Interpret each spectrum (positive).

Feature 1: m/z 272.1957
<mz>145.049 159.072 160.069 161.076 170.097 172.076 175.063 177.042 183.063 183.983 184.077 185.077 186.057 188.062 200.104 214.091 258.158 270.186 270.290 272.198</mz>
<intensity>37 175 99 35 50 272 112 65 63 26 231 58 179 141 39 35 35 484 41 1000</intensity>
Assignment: Probably not a sample metabolite as such: magnesium adduct ion, MgC13H27N3Na+. Estimated probability 0.73. Elutes at 7.5 min.

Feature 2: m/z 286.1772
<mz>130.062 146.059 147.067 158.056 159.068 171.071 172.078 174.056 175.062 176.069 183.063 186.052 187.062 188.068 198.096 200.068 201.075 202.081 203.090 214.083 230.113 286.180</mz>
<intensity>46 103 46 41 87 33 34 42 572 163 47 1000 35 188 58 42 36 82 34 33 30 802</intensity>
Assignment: Likely formula C18H23NO2 ([M+H]+, ion C18H24NO2+). Class: Quinolines and derivatives. Estimated probability 0.93. Elutes at 7.2 min.
Possible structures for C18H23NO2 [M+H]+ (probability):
  1-hydroxy-2-(non-1-en-1-yl)quinolin-4-one, CCCCCCCC=Cc1cc(=O)c2ccccc2n1O 0.30
  CCCCCCCC=Cc1[nH]c2ccccc2c(=O)c1O (in silico) 0.12
  something else 0.58
Annotated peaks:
  m/z 286.180 C18H24NO2+ precursor
  m/z 188.068 C11H10NO2+ loss of C7H14
  m/z 176.069 C10H10NO2+ loss of C8H14
  m/z 174.056 C10H8NO2+ loss of C8H16
  m/z 146.059 C9H8NO+ loss of C9H16O

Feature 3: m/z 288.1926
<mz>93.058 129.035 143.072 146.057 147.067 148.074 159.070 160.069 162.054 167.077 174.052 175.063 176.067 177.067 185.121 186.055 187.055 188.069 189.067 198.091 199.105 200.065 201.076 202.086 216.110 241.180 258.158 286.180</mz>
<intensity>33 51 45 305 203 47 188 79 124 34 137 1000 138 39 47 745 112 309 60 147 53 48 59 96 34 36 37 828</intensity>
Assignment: The ion is C18H26NO2+. Elutes at 7.5 min.

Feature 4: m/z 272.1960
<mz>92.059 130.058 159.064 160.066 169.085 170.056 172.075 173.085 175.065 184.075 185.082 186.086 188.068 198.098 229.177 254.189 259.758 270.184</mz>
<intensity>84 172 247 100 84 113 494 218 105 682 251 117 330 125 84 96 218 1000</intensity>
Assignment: Probably not a sample metabolite as such: magnesium adduct ion, MgC13H27N3Na+. This scan alone may not settle the call. Estimated probability 0.64. Elutes at 8.2 min.

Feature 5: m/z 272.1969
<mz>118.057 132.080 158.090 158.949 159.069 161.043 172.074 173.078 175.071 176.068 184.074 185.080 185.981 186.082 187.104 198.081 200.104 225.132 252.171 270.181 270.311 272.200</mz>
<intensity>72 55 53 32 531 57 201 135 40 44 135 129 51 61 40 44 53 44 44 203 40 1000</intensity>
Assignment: Probably not a sample metabolite as such: magnesium adduct ion, MgC13H27N3Na+. This scan alone may not settle the call. Estimated probability 0.71. Elutes at 7.5 min.

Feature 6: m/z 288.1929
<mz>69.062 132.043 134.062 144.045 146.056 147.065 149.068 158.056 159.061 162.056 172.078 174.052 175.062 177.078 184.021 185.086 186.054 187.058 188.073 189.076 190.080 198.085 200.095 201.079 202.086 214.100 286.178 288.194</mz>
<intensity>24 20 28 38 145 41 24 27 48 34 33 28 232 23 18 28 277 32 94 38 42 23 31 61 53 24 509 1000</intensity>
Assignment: Best ion formula, uncertain: C18H26NO2+. Elutes at 6.8 min.

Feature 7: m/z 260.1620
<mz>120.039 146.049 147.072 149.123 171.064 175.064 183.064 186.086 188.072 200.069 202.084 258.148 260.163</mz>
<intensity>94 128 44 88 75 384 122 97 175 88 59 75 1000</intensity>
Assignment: Best ion formula, uncertain: C16H22NO2+. Elutes at 7.6 min.

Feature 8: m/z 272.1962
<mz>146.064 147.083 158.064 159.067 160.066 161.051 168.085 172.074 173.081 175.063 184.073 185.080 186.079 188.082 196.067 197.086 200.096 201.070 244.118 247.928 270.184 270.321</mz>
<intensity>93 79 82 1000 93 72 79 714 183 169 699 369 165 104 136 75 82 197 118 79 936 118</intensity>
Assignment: Probably not a sample metabolite as such: magnesium adduct ion, MgC13H27N3Na+. This scan alone may not settle the call. Estimated probability 0.70. Elutes at 7.4 min.

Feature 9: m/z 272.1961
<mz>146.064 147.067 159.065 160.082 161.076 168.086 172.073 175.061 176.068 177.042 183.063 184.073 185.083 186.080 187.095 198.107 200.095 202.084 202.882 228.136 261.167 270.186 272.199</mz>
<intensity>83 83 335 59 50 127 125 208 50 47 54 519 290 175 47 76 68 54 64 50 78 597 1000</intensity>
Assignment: Probably not a sample metabolite as such: magnesium adduct ion, MgC13H27N3Na+. This scan alone may not settle the call. Estimated probability 0.59. Elutes at 7.0 min.

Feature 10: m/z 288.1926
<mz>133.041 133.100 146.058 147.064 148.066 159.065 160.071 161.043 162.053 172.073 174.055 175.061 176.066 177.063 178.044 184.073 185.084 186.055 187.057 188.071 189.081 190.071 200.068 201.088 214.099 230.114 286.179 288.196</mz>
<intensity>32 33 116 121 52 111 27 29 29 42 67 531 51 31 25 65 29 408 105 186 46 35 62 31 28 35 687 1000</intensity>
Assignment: The ion is C18H26NO2+. Elutes at 6.8 min.

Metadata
Sample origin: Pseudomonas aeruginosa
Instrument: microTOF LC
Preparation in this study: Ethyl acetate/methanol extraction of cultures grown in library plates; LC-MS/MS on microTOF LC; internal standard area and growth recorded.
Extract: ethyl acetate/methanol
Strain: PA14
Genotype: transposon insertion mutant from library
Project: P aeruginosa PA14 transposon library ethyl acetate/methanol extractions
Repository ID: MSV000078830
